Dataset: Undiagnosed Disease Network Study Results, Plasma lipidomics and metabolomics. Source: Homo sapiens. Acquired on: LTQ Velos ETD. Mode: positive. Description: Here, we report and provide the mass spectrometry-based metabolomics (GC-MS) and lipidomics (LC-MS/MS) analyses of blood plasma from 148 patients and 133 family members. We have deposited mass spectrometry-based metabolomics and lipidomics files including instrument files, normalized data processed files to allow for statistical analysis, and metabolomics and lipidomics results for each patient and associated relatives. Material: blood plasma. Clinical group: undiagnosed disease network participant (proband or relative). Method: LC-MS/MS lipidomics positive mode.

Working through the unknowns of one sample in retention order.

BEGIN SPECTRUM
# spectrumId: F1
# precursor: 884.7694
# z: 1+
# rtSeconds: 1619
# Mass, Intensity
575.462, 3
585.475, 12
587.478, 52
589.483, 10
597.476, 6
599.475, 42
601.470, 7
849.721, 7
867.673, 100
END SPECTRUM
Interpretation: Tentative composition C56H102NO6+. This scan alone may not settle the call. Much of the strong signal is not assigned to this ion.

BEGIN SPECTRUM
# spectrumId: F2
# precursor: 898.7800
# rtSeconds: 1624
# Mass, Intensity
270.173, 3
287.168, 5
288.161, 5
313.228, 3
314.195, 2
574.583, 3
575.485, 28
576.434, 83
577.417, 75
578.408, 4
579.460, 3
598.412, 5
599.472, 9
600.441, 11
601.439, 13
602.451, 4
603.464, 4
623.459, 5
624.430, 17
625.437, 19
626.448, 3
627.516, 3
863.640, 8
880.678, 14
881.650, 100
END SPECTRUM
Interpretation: Tentative composition C57H104NO6+. This scan alone may not settle the call. Much of the strong signal is not assigned to this ion.

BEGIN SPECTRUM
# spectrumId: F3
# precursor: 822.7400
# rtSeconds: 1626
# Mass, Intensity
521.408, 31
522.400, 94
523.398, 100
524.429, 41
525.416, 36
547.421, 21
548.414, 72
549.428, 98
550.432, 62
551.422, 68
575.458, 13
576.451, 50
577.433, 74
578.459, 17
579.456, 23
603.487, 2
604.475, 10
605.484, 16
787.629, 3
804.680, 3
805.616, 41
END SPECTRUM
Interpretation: Tentative composition C51H98NO6+. What was isolated is the M+2 isotope of that ion.

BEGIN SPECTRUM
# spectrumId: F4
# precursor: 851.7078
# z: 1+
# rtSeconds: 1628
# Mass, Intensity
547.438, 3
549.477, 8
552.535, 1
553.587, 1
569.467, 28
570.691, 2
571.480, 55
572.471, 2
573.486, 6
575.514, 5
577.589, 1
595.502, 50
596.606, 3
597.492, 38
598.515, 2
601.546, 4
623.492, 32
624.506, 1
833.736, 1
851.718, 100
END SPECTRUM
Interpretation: Composition C53H96NaO6+; not identified further. This scan alone may not settle the call.

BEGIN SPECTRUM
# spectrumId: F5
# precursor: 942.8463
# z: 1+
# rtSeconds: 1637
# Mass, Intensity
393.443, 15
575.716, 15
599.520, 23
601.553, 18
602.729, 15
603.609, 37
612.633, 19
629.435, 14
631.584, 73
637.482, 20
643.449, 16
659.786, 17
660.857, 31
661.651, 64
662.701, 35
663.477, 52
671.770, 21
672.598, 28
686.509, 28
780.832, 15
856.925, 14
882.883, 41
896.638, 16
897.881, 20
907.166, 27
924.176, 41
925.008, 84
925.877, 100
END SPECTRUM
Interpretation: Tentative composition C60H112NO6+.

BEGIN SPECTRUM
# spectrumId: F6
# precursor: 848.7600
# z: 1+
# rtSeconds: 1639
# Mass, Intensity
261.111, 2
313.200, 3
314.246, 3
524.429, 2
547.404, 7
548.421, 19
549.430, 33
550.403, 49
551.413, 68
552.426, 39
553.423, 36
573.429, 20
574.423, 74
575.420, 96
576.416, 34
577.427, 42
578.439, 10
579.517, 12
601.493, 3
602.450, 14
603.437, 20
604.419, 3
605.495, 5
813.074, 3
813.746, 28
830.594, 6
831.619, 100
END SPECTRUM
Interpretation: Tentative composition C53H100NO6+. What was isolated is the M+2 isotope of that ion.

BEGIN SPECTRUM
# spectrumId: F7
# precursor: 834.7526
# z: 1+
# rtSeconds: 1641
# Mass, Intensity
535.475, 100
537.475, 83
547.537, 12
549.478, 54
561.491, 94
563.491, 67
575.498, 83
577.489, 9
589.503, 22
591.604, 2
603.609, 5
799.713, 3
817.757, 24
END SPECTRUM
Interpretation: Composition C52H100NO6+; not identified further.

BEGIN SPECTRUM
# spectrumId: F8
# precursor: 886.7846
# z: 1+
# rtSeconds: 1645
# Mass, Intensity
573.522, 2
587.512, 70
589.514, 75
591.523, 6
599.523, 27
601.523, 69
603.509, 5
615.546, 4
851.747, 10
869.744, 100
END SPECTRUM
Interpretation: Composition C56H104NO6+; not identified further.

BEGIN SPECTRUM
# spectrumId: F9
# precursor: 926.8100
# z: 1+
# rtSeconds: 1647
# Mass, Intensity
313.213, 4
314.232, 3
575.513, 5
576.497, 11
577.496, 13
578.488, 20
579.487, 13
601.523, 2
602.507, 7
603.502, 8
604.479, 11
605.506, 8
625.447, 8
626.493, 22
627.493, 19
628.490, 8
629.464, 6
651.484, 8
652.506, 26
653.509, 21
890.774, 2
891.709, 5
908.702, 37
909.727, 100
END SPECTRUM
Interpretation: Tentative composition C59H106NO6+. What was isolated is the M+2 isotope of that ion.

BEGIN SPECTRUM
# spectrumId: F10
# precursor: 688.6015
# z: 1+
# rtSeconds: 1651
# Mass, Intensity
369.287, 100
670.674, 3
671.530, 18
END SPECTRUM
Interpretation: Tentative composition C47H78NO2+. This scan alone may not settle the call. Much of the strong signal is not assigned to this ion.

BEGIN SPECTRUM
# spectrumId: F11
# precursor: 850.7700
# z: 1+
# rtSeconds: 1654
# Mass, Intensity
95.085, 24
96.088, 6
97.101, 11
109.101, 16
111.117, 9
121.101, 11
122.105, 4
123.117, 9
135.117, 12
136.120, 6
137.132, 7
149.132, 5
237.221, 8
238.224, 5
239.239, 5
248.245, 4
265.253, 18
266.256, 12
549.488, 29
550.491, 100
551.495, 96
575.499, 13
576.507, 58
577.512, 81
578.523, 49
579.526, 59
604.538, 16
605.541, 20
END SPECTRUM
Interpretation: Fragments with one fitting formula: 137.132 C10H17+, 135.117 C10H15+, 123.117 C9H15+, 121.101 C9H13+, 111.117 C8H15+, 109.101 C8H13+, 97.101 C7H13+, 95.085 C7H11+. Formula: undetermined. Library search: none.

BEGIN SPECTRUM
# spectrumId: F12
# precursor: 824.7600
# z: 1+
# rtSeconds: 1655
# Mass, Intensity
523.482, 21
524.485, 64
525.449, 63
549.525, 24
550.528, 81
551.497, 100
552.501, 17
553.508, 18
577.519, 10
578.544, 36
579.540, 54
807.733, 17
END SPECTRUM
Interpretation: Composition C51H100NO6+; not identified further. What was isolated is the M+2 isotope of that ion.

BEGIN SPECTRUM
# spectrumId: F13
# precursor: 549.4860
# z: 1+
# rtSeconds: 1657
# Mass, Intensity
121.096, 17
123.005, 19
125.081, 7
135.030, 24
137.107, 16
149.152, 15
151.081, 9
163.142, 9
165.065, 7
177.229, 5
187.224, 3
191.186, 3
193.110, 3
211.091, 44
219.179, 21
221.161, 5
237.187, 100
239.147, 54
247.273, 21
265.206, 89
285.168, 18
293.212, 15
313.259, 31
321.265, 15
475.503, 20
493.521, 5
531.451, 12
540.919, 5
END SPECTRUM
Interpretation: Composition C35H65O4+; not identified further. This scan alone may not settle the call. Much of the strong signal is not assigned to this ion.

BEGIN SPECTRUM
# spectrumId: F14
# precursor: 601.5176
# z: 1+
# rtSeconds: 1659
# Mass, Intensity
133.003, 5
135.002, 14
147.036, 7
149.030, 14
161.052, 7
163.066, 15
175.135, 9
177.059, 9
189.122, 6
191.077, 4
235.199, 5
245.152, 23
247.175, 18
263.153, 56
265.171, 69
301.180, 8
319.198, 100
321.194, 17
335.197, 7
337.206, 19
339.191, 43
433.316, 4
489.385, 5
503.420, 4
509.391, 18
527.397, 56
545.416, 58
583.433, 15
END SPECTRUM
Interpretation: Tentative composition C39H69O4+. This scan alone may not settle the call. Much of the strong signal is not assigned to this ion.

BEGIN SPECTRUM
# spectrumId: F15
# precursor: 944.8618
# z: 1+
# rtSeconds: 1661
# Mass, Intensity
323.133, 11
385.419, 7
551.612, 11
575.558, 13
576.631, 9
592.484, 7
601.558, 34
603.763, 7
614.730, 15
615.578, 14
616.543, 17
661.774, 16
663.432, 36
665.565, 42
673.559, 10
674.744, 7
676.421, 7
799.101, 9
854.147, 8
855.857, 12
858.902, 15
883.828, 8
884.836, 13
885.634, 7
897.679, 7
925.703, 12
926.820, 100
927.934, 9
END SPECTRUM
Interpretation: Tentative composition C60H114NO6+.

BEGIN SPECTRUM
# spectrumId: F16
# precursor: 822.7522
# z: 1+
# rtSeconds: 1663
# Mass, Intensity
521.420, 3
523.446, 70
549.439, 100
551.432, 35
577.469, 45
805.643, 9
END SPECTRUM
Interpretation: Tentative composition C51H100NO6+. This scan alone may not settle the call. Much of the strong signal is not assigned to this ion.

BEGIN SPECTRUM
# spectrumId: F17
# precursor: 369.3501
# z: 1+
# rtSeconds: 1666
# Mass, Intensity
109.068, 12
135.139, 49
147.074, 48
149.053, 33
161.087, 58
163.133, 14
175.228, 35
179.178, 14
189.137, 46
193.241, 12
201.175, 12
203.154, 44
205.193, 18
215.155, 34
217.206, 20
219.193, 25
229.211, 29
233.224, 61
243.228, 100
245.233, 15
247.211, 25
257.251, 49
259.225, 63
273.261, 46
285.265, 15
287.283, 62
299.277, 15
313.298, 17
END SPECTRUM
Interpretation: Tentative composition C27H45+. This scan alone may not settle the call. Much of the strong signal is not assigned to this ion.

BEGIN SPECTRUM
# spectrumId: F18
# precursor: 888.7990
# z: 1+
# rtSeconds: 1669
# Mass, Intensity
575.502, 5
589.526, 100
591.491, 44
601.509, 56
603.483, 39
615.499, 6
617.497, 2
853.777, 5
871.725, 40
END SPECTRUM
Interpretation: Composition C56H106NO6+; not identified further.

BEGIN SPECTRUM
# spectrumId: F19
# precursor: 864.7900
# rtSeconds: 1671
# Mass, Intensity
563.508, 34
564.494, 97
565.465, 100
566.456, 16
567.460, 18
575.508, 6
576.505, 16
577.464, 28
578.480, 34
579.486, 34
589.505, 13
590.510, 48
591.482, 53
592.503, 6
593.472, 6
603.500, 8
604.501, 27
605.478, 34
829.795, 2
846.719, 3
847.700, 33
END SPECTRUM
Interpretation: Tentative composition C54H104NO6+. What was isolated is the M+2 isotope of that ion.
